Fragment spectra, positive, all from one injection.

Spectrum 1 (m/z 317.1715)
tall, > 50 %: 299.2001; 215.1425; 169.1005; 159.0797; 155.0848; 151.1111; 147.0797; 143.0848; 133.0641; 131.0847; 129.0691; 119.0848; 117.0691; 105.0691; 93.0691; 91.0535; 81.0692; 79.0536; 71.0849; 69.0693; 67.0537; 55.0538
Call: Ion formula probably C17H26NaO4+. A better scan would help confirm this. (p = 0.87). RT = 12.6 min.
Fragment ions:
- 55.0538 C4H7+
- 67.0537 C5H7+
- 69.0693 C5H9+
- 71.0849 C5H11+
- 79.0536 C6H7+
- 81.0692 C6H9+
- 91.0535 C7H7+
- 93.0691 C7H9+
- 105.0691 C8H9+
- 117.0691 C9H9+
- 119.0848 C9H11+
- 129.0691 C10H9+
- 131.0847 C10H11+
- 133.0641 C9H9O+
- 143.0848 C11H11+
- 147.0797 C10H11O+
- 151.1111 C10H15O+
- 155.0848 C12H11+
- 159.0797 C11H11O+
- 169.1005 C13H13+
- 215.1425 C15H19O+

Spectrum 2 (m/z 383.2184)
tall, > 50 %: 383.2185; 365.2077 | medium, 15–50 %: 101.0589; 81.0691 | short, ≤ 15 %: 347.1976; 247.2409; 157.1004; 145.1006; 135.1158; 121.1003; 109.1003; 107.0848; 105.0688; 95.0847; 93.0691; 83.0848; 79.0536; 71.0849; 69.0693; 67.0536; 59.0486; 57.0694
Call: C22H32NaO4+; most likely C22H32O4 as [M+Na]+. No structure assigned. RT = 12.6 min

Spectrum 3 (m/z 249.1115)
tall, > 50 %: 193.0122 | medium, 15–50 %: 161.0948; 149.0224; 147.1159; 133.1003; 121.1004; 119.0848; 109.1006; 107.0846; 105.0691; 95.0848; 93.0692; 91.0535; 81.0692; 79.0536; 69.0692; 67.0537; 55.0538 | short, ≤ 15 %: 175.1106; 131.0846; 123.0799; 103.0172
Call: Composition C14H17O4+; not identified further. (p = 0.99). RT = 12.6 min.
Fragment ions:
- 55.0538 C4H7+
- 67.0537 C5H7+
- 69.0692 C5H9+
- 79.0536 C6H7+
- 81.0692 C6H9+
- 91.0535 C7H7+
- 93.0692 C7H9+
- 95.0848 C7H11+
- 105.0691 C8H9+
- 107.0846 C8H11+
- 109.1006 C8H13+
- 119.0848 C9H11+
- 121.1004 C9H13+
- 123.0799 C8H11O+
- 131.0846 C10H11+
- 133.1003 C10H13+
- 147.1159 C11H15+
- 149.0224 C8H5O3+
- 161.0948 C11H13O+ (loss of C3H4O3)
- 175.1106 C12H15O+ (loss of C2H2O3)

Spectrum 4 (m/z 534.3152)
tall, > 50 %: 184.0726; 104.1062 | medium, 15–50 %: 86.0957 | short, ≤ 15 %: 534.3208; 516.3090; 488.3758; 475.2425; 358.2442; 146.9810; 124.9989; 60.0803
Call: Likely the lipid PC 18:2 (C26H48NO8P, [M+H]+). (p = 0.88). RT = 12.6 min.
Fragment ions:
- 60.0803 C3H10N+
- 86.0957 C5H12N+
- 104.1062 C5H14NO+
- 124.9989 C2H6O4P+
- 184.0726 C5H15NO4P+
- 475.2425 C23H40O8P+ (loss of C3H9N)
- 534.3208 C26H49NO8P+ precursor

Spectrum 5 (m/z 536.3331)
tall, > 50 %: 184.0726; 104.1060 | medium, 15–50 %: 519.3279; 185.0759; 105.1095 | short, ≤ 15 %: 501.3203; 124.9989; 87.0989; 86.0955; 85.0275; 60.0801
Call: A weak lead: LPC 18:2;O, C26H50NO8P, [M+H]+. (p = 0.91). RT = 12.6 min.
Fragment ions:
- 60.0801 C3H10N+
- 85.0275 C4H5O2+
- 86.0955 C5H12N+
- 104.1060 C5H14NO+
- 124.9989 C2H6O4P+
- 184.0726 C5H15NO4P+

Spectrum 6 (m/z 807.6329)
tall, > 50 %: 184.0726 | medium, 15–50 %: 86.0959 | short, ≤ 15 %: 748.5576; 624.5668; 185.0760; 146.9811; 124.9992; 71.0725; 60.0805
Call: Ion formula probably C45H89N2NaO6P+. (p = 0.77). RT = 12.6 min.
Fragment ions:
- 86.0959 C5H12N+
- 146.9811 C2H5NaO4P+

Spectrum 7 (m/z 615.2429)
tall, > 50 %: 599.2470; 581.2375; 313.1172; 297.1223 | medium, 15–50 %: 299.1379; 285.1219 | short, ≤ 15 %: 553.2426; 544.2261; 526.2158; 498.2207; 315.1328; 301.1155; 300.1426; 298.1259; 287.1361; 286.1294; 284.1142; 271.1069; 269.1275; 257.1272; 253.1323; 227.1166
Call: Ion formula probably C33H35N4O8+. RT = 12.6 min

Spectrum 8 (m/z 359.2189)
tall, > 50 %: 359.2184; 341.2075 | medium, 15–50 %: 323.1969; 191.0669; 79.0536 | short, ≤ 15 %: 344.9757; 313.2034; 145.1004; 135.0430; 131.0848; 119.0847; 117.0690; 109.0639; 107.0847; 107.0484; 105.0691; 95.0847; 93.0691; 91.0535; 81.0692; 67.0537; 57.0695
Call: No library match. Formula candidates: C20H32NaO4+ (score 0.26, explains 92%). Neutral losses: H2O to 341.2075, 2 H2O to 323.1969. Small ions: 145.1004 C11H13+, 131.0848 C10H11+, 119.0847 C9H11+, 117.0690 C9H9+, 109.0639 C7H9O+, 107.0847 C8H11+, 107.0484 C7H7O+, 105.0691 C8H9+, 95.0847 C7H11+, 93.0691 C7H9+, 91.0535 C7H7+, 81.0692 C6H9+, 79.0536 C6H7+, 67.0537 C5H7+, 57.0695 C4H9+. RT = 12.6 min

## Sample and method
Organism or sample type: Homo sapiens
Acquired on: Orbitrap Fusion Lumos
Study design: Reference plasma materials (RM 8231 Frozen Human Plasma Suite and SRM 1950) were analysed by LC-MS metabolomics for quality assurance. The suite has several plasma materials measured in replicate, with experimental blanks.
Group: suite 3 material C
Material: plasma (NIST RM 8231 suite)
Extract: cold ethanol protein precipitation
Method: C18 HSS T3, positive mode
Title: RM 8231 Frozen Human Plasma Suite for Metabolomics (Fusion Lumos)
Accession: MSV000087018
